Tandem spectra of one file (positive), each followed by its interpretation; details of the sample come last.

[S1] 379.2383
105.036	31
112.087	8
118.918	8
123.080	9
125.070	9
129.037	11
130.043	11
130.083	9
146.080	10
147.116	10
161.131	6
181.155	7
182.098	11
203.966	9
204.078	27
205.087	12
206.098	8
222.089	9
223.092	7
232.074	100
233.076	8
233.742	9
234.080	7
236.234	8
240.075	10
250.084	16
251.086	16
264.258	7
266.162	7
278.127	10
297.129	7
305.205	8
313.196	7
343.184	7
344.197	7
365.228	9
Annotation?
Ion formula C24H31N2O2+; adduct and structure open. A better scan would help confirm this. Much of the strong signal is not assigned to this ion. RT 482 s.

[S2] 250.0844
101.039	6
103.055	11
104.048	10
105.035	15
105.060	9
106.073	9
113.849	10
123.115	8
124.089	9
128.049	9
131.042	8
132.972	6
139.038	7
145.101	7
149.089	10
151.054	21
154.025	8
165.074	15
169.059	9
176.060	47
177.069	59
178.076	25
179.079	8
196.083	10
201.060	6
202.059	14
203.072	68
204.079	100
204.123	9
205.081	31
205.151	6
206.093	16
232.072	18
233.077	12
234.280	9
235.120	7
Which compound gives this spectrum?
Fragments: 204.079 C15H10N+, 177.069 C14H9+, 151.054 C12H7+, 103.055 C8H7+. [M+H]+ of C16H11NO2, probably 2-Cyano-3,3-diphenylacrylic acid, N#CC(C(=O)O)=C(c1ccccc1)c1ccccc1. (p = 0.86). RT 484 s.
Chance of each structure for C16H11NO2 [M+H]+: 0.86 2-Cyano-3,3-diphenylacrylic acid, N#CC(C(=O)O)=C(c1ccccc1)c1ccccc1; 0.14 none of these

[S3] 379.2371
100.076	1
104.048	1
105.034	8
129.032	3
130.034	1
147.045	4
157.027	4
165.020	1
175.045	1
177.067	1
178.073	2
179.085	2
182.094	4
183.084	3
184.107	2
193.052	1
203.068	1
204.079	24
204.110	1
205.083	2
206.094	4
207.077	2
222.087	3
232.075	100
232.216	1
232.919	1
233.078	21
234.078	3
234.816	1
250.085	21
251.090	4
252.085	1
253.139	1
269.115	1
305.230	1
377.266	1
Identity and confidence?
[M+NH4]+ of C24H27NO2, probably Octocrylene, CCCCC(CC)COC(=O)C(C#N)=C(c1ccccc1)c1ccccc1. Much of the strong signal is not assigned to this ion. RT 485 s.

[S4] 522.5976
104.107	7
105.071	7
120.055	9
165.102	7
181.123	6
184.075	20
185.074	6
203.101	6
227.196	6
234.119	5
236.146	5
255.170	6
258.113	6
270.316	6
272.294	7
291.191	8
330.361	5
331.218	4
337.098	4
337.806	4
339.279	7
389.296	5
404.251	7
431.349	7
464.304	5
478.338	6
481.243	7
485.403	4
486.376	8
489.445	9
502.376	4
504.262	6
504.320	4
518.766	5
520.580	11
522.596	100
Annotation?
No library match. No formula scored well. By mass alone: 105.071 C8H9+, 104.107 C5H14NO+. Often a marker: 104.107 (choline); isomers are possible. RT 518 s.

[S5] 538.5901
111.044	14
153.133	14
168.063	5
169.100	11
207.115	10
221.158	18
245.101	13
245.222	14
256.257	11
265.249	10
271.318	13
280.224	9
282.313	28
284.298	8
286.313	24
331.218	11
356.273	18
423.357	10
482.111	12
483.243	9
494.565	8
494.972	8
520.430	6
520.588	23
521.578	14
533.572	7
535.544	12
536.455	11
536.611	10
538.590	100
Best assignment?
Main product ions: 494.565 C34H72N+, 282.313 C19H40N+. Tentative composition C36H76NO+. Much of the strong signal is not assigned to this ion. RT 523 s.

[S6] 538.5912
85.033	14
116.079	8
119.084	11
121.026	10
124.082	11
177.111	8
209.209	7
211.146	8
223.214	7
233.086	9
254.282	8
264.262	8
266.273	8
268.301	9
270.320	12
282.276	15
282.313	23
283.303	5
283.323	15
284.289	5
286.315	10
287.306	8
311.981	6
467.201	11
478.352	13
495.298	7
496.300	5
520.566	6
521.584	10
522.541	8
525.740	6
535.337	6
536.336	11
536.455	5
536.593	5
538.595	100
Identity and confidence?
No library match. Formula candidates: C36H76NO+ (score 0.22, explains 33%). RT 544 s.

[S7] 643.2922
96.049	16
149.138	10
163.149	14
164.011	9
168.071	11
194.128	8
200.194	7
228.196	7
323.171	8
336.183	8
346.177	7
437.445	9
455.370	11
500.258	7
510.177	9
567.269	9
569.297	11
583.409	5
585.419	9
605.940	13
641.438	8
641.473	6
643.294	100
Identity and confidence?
Tentative composition C33H50NaO7P2+. This ion alone may not settle the call. RT 547 s.

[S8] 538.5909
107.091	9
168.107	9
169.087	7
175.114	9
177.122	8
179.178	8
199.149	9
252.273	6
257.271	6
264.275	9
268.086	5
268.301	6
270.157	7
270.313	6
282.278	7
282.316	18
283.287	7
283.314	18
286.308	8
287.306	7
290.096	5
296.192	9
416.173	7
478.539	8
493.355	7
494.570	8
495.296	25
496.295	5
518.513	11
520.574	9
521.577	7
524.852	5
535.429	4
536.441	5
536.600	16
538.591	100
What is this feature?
Tentative composition C36H76NO+. A better scan would help confirm this. RT 553 s.

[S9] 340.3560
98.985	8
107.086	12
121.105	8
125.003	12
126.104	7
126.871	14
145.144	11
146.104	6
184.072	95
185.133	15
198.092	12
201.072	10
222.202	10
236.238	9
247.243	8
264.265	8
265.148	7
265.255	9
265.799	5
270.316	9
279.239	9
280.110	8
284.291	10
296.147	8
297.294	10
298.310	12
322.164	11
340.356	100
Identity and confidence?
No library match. No formula scored well. Mass differences fit C3H6 to 298.310. By mass alone: 107.086 C8H11+. RT 572 s.

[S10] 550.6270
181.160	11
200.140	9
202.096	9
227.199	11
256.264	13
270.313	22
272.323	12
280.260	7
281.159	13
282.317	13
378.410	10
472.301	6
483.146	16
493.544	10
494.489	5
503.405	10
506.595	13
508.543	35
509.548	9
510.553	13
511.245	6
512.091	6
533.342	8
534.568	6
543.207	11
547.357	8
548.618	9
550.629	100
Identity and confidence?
Tentative composition C38H80N+. RT 581 s.

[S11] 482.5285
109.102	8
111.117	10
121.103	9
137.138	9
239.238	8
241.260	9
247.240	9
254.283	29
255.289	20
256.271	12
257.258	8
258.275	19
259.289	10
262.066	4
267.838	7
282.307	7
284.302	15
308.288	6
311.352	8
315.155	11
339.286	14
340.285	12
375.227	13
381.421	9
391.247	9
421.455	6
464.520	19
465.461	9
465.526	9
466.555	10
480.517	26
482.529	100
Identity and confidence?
Ion formula C32H68NO+; adduct and structure open. A better scan would help confirm this. RT 583 s.

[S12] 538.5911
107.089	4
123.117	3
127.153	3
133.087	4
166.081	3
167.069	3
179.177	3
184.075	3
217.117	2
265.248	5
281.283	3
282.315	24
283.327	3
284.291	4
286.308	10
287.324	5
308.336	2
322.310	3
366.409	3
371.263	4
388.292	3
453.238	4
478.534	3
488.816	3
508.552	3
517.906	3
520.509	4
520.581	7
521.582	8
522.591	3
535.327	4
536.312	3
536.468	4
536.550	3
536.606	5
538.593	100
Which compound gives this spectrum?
Tentative composition C36H76NO+. RT 584 s.

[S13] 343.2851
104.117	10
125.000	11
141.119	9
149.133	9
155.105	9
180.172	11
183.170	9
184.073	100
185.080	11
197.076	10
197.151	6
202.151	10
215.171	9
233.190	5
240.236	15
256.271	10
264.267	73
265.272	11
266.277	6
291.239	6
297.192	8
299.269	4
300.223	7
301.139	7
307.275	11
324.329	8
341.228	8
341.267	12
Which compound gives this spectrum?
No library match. No formula scored well. By mass alone: 104.117 C4H14N3+. RT 592 s.

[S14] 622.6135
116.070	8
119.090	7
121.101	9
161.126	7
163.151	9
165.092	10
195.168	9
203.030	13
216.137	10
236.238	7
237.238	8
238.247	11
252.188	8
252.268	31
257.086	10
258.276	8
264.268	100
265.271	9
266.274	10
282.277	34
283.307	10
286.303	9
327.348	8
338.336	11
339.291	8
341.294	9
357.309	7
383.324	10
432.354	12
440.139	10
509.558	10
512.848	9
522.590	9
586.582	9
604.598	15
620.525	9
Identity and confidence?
Likely formula C40H79NO3 ([M+H]+, ion C40H80NO3+). A better scan would help confirm this. (p = 0.77). RT 609 s.

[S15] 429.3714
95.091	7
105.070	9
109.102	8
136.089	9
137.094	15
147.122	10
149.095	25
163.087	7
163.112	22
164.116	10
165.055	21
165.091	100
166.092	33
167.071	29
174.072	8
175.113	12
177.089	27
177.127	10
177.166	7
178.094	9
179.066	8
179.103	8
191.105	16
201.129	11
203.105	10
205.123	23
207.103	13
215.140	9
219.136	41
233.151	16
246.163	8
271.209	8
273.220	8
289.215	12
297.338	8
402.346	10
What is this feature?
Tentative composition C29H49O2+. (p = 0.85). RT 615 s.

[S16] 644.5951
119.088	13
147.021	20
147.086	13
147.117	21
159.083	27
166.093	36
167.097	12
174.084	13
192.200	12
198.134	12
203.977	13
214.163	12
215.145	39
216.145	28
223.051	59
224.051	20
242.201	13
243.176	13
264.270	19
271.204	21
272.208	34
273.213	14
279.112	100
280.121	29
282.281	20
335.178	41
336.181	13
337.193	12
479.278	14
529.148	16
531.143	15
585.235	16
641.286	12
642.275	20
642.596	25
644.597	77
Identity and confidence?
Tentative composition C40H79NNaO3+. This ion alone may not settle the call. RT 621 s.

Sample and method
Species: Homo sapiens
Instrument: maXis
Study design: Sputum from cystic fibrosis patients was cultured at different pH values (5 to 8.5) to see how pH changes the sputum metabolome. Each patient sample is compared across the pH series, with uncultured sputum and a control series (Con) also included.
Material: cystic fibrosis sputum
Clinical group: cystic fibrosis
Treatment: uncultured sputum
Study: WinCF pH Experiment Dec 2015
